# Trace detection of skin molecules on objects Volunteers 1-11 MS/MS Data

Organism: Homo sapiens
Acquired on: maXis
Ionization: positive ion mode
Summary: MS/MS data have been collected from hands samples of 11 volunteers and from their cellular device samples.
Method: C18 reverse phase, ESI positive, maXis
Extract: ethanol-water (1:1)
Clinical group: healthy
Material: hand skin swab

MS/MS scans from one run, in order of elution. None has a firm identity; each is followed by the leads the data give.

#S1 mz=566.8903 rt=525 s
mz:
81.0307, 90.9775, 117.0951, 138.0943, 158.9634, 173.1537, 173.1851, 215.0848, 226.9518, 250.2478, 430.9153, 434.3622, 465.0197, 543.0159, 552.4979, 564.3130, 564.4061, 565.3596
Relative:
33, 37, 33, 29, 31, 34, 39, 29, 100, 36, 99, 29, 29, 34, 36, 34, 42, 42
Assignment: No confident formula. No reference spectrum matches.

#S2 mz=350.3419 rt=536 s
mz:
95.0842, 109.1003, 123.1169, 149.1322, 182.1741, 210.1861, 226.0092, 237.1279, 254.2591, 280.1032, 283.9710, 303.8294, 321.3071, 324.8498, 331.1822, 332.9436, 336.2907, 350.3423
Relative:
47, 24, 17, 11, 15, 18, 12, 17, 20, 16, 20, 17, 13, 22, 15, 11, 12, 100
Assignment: Low-mass fragments fit 149.1322 C11H17+, 123.1169 C9H15+. No confident formula. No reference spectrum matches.

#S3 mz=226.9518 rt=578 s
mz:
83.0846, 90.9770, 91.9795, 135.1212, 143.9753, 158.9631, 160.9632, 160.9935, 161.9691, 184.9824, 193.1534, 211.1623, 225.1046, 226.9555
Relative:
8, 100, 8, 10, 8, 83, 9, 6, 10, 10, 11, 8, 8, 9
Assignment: Probably not a sample metabolite as such: salt cluster ion, C3HO4F3Na3+. A better scan would help confirm this. Confidence 0.95.

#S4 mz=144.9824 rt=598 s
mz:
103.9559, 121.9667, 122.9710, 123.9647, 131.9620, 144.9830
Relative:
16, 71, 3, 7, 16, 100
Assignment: Reads as inorganic or metal-containing ion. Confidence 0.80.
